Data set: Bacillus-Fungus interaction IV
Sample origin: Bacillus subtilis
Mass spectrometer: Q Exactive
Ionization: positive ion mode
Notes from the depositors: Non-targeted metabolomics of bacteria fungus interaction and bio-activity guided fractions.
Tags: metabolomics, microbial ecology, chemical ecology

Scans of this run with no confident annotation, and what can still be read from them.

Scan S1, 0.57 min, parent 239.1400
84.0810(15) [C5H10N+]
86.0967(12) [C5H12N+]
129.1025(14) [C6H13N2O+]
136.0759(100) [C8H10NO+]
165.0549(48) [C9H9O3+ (C3H10N2 lost)]
168.1021(12) [C9H14NO2+ (C3H5NO lost)]
169.0977(9) [C8H13N2O2+ (C4H6O lost)]
182.0814(59) [C9H12NO3+ (C3H7N lost)]
193.0973(35) [C10H13N2O2+ (C2H6O lost)]
239.1380(24) [C12H19N2O3+ precursor]
Annotation?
Best ion formula, uncertain: C12H19N2O3+. This scan alone may not settle the call.

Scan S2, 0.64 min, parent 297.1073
88.0396(8) [C3H6NO2+]
120.0809(9) [C8H10N+]
123.0442(10) [C7H7O2+]
136.0759(100) [C8H10NO+]
147.0444(8) [C9H7O2+]
165.0549(58) [C9H9O3+]
182.0814(51) [C9H12NO3+]
251.1031(53) [C12H15N2O4+ (CH2O2 lost)]
279.1293(11)
297.1069(72) [C13H17N2O6+ precursor]
What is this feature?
[M+H]+ of C13H16N2O6; a weak lead is Aspartyltyrosine, NC(CC(=O)O)C(=O)NC(Cc1ccc(O)cc1)C(=O)O or something close to it. Class: Carboxylic acids and derivatives.
Possible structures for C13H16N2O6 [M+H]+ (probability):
  Aspartyltyrosine, NC(CC(=O)O)C(=O)NC(Cc1ccc(O)cc1)C(=O)O: 0.70
  NC(CC(=O)NC(Cc1ccc(O)cc1)C(=O)O)C(=O)O: 0.04
  not listed: 0.26

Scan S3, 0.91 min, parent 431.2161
86.0968(4) [C5H12N+]
158.0924(5) [C6H12N3O2+]
175.1182(10) [C6H15N4O2+]
189.0871(8) [C7H13N2O4+]
215.1394(100) [C10H19N2O3+]
215.1604(5)
217.1188(7) [C9H17N2O4+]
229.1551(7) [C11H21N2O3+]
245.1133(8) [C10H17N2O5+]
332.1565(18)
Annotation?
Best ion formula, uncertain: C18H31N4O8+. This scan alone may not settle the call.

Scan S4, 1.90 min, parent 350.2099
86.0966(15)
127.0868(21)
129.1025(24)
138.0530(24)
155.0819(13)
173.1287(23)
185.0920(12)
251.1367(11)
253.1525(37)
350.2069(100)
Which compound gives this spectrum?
Small ions: 173.1287 C8H17N2O2+, 129.1025 C6H13N2O+, 127.0868 C6H11N2O+, 86.0966 C5H12N+. Possible markers: 86.0966 (leucine or isoleucine immonium).

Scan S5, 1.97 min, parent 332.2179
86.0966(15) [C5H12N+]
101.0711(12) [C4H9N2O+]
128.1069(6) [C7H14NO+]
129.1023(8) [C6H13N2O+]
149.0600(10) [C9H9O2+]
173.1287(100) [C8H17N2O2+]
187.1441(7) [C9H19N2O2+]
201.1235(30) [C9H17N2O3+]
215.1391(5) [C10H19N2O3+]
219.1344(5) [C9H19N2O4+]
Annotation?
Likely formula C15H29N3O5 ([M+H]+, ion C15H30N3O5+).
Possible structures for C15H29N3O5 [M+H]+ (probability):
  Thr-Val-Leu, CC(C)CC(NC(=O)C(NC(=O)C(N)C(C)O)C(C)C)C(=O)O: 0.21
  Thr-Val-Ile, CCC(C)C(NC(=O)C(NC(=O)C(N)C(C)O)C(C)C)C(=O)O: 0.09
  not listed: 0.70

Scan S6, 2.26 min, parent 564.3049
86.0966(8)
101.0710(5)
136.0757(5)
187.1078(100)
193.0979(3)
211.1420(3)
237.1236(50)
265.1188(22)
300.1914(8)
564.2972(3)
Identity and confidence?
Small ions: 136.0757 C8H10NO+, 86.0966 C5H12N+.

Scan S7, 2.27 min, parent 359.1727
84.0810(40) [C5H10N+]
86.0966(100) [C5H12N+]
127.0867(77) [C6H11N2O+]
129.1023(92) [C6H13N2O+]
155.0818(45) [C7H11N2O2+]
188.0707(16) [C11H10NO2+]
200.1399(29) [C9H18N3O2+]
228.1345(31) [C10H18N3O3+]
246.1453(16)
359.1697(17) [C18H23N4O4+ precursor]
Identity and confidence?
[M+H]+ of C18H22N4O4; probably NCC(=O)N1CCCC1C(=O)NC(Cc1c[nH]c2ccccc12)C(=O)O or a near isomer.
Possible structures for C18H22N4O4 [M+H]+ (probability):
  NCC(=O)N1CCCC1C(=O)NC(Cc1c[nH]c2ccccc12)C(=O)O: 0.72
  not listed: 0.28

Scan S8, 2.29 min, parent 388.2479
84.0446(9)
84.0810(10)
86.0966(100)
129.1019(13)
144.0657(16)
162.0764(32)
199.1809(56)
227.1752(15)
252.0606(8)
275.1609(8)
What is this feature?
Small ions: 162.0764 C6H12NO4+, 144.0657 C6H10NO3+, 86.0966 C5H12N+, 84.0810 C5H10N+, 84.0446 C4H6NO+. Possible markers: 86.0966 (leucine or isoleucine immonium).

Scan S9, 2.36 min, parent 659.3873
86.0966(52) [C5H12N+]
112.0870(8) [C5H10N3+]
115.0866(9) [C5H11N2O+]
168.0753(6)
225.1699(5) [C9H19N7+•]
414.2461(12)
537.1216(6)
642.3583(19) [C27H48N9O9+ (NH3 lost)]
659.3856(100) [C27H51N10O9+ precursor]
Identity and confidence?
Likely formula C27H50N10O9 ([M+H]+, ion C27H51N10O9+).

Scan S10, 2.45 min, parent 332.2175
86.0966(39) [C5H12N+]
87.0555(8) [C3H7N2O+]
128.1070(4)
132.1021(6) [C6H14NO2+]
149.0598(12) [C9H9O2+]
173.1286(100) [C8H17N2O2+]
201.1234(27) [C9H17N2O3+]
219.1339(5) [C9H19N2O4+]
Which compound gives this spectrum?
[M+H]+ of C15H29N3O5; a weak lead is Ser-Ile-Leu, CCC(C)C(NC(=O)C(N)CO)C(=O)NC(CC(C)C)C(=O)O or something close to it. Class: Carboxylic acids and derivatives.
Possible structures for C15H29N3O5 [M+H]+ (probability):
  Ser-Ile-Ile, CCC(C)C(NC(=O)C(NC(=O)C(N)CO)C(C)CC)C(=O)O: 0.16
  Ser-Ile-Leu, CCC(C)C(NC(=O)C(N)CO)C(=O)NC(CC(C)C)C(=O)O: 0.10
  Ser-Leu-Leu, CC(C)CC(NC(=O)C(CC(C)C)NC(=O)C(N)CO)C(=O)O: 0.04
  Ser-Leu-Ile, CCC(C)C(NC(=O)C(CC(C)C)NC(=O)C(N)CO)C(=O)O: 0.04
  not listed: 0.66

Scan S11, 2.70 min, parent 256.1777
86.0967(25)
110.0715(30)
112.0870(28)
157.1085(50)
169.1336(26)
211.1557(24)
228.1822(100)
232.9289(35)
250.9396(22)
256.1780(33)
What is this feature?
Precursor loses CO to 228.1822, CH3NO to 211.1557. Small ions: 157.1085 C6H13N4O+, 112.0870 C5H10N3+, 110.0715 C5H8N3+, 86.0967 C5H12N+. Possible markers: 110.0715 (histidine immonium), 86.0967 (leucine or isoleucine immonium).

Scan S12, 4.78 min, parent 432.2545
91.0542(6) [C7H7+]
105.0700(7) [C8H9+]
107.0856(12) [C8H11+]
119.0857(100) [C9H11+]
135.0806(31) [C9H11O+]
145.1015(7) [C11H13+]
157.1016(6) [C12H13+]
182.1183(13) [C10H16NO2+]
209.1332(8) [C16H17+]
432.2553(12) [C28H34NO3+ precursor]
Which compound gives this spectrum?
Best ion formula, uncertain: C28H34NO3+.

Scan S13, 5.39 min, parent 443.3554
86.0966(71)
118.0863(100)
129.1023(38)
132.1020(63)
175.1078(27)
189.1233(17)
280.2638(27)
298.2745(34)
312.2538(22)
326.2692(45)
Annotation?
Small ions: 132.1020 C6H14NO2+, 129.1023 C6H13N2O+, 118.0863 C5H12NO2+, 86.0966 C5H12N+. Possible markers: 86.0966 (leucine or isoleucine immonium).

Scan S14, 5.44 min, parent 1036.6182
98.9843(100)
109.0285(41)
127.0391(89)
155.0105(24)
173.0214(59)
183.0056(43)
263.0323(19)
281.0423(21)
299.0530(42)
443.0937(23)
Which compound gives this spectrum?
Small ions: 127.0391 C6H7O3+, 109.0285 C6H5O2+.

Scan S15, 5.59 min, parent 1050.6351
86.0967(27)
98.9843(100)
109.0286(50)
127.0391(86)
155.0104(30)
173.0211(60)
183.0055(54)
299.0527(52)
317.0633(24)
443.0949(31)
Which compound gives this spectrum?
Small ions: 127.0391 C6H7O3+, 109.0286 C6H5O2+, 86.0967 C5H12N+. Possible markers: 86.0967 (leucine or isoleucine immonium).

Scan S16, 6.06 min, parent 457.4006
88.0758(5) [C4H10NO+]
97.1010(2) [C7H13+]
112.0756(5) [C6H10NO+]
116.0708(41) [C5H10NO2+]
158.0815(17) [C7H12NO3+]
304.3589(2)
380.3178(12) [C23H42NO3+ (C3H11NO lost)]
398.3270(25) [C23H44NO4+ (C3H9N lost)]
445.4942(2)
457.4006(100) [C26H53N2O4+ precursor]
Best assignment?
The ion is C26H53N2O4+. This scan alone may not settle the call.

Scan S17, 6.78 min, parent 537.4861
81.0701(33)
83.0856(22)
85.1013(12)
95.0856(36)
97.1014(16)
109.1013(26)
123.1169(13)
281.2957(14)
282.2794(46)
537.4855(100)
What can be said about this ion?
Small ions: 123.1169 C9H15+, 109.1013 C8H13+, 97.1014 C7H13+, 95.0856 C7H11+, 85.1013 C6H13+, 83.0856 C6H11+, 81.0701 C6H9+.

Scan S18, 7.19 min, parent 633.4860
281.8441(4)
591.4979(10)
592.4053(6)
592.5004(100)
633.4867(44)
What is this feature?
The ion is C40H66NaO4+. Another ion of the same compound would help confirm this. Much of the strong signal is not assigned to this ion.

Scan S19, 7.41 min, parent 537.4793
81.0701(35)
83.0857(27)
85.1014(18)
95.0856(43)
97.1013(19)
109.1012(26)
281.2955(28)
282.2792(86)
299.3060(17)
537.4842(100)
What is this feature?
Candidate ion formulas, none certain: C36H61N2O+, score 0.77. If right, neutral C36H60N2O, [M+H]+. Assuming C36H61N2O+: main product ions: 299.3060 C18H39N2O+, 282.2792 C18H36NO+, 281.2955 C18H37N2+, 109.1012 C8H13+, 97.1013 C7H13+, 95.0856 C7H11+, 85.1014 C6H13+, 83.0857 C6H11+, 81.0701 C6H9+.

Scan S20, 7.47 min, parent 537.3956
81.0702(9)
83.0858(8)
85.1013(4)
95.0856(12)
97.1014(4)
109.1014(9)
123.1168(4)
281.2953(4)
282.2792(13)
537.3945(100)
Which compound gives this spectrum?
Small ions: 123.1168 C9H15+, 109.1014 C8H13+, 97.1014 C7H13+, 95.0856 C7H11+, 85.1013 C6H13+, 83.0858 C6H11+, 81.0702 C6H9+. Candidate ion formulas, none certain: C27H57N2O6S+, score 0.31.

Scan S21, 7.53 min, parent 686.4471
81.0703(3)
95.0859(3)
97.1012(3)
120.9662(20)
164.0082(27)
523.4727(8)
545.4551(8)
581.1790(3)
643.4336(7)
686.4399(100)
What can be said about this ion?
Small ions: 97.1012 C7H13+, 95.0859 C7H11+, 81.0703 C6H9+.

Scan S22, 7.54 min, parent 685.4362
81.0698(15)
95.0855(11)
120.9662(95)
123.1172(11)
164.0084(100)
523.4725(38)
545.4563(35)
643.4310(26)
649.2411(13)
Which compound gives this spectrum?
The ion is C42H63NaO4P+. Another ion of the same compound would help confirm this.

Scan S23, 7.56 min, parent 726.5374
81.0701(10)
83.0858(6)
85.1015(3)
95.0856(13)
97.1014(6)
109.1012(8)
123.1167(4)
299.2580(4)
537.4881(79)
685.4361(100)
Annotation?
Small ions: 109.1012 C8H13+, 97.1014 C7H13+, 95.0856 C7H11+, 83.0858 C6H11+, 81.0701 C6H9+.

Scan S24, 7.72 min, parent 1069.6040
85.0286(14) [C4H5O2+]
176.9925(32) [C3H7NaO5P+]
195.0033(48) [C3H9NaO6P+]
246.9988(22) [C6H9NaO7P+]
321.0345(45)
483.2949(20)
645.3480(16)
753.5474(100)
915.6027(28)
1069.6058(100) [C50H95NaO20P+ precursor]
Best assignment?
Best ion formula, uncertain: C50H95NaO20P+.

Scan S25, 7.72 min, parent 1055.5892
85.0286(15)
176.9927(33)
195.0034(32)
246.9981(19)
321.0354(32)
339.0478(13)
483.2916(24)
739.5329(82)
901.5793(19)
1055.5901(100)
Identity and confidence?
Small ions: 85.0286 C4H5O2+.
